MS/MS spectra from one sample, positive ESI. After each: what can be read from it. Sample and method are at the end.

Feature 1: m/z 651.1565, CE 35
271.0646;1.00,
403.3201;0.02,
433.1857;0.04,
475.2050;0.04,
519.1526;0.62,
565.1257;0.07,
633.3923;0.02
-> Candidate ion formulas, none certain: C21H37N2O17P2+ 0.37. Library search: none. Retention 4487 s.

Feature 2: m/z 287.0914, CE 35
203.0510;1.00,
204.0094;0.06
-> Best ion formula, uncertain: C16H15O5+. A better scan would help confirm this. Retention 4488 s.

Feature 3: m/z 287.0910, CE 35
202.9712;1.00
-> Best ion formula, uncertain: C16H15O5+. A better scan would help confirm this. Some main peaks are unassigned, so the spectrum may be mixed. Retention 4507 s.

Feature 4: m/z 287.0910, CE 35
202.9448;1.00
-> Best ion formula, uncertain: C16H15O5+. A better scan would help confirm this. Some main peaks are unassigned, so the spectrum may be mixed. Retention 4509 s.

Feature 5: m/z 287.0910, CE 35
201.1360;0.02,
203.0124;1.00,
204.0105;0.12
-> Best ion formula, uncertain: C16H15O5+. Likely class: Coumarins and derivatives. A better scan would help confirm this. Retention 4509 s.
Possible structures for C16H14O5 [M+H]+ (probability): Oxypeucedanin, CC1(C)OC1COc1c2ccoc2cc2oc(=O)ccc12, p=0.21; Pabulenol, C=C(C)C(O)COc1c2ccoc2cc2oc(=O)ccc12, p=0.03; not listed, p=0.76

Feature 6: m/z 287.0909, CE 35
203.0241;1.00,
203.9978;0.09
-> Best ion formula, uncertain: C16H15O5+. A better scan would help confirm this. Some main peaks are unassigned, so the spectrum may be mixed. Retention 4511 s.

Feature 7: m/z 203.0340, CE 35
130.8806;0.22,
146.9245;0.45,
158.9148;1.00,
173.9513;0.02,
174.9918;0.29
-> Likely inorganic or metal-containing ion. Retention 4511 s.

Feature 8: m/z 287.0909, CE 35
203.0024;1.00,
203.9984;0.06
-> Best ion formula, uncertain: C16H15O5+. A better scan would help confirm this. Some main peaks are unassigned, so the spectrum may be mixed. Retention 4512 s.

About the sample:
Listed for the study as a whole: Petroselinum crispum, blank sample
MS platform: LTQ-FT (Thermo Fisher Scientific)
Sample metadata: tissue: shoot; cultivar: Paramount; organism: Petroselinum crispum; treatment: cultivation shelf grown, 34S labeled
Title: LC-MS analysis of parsley
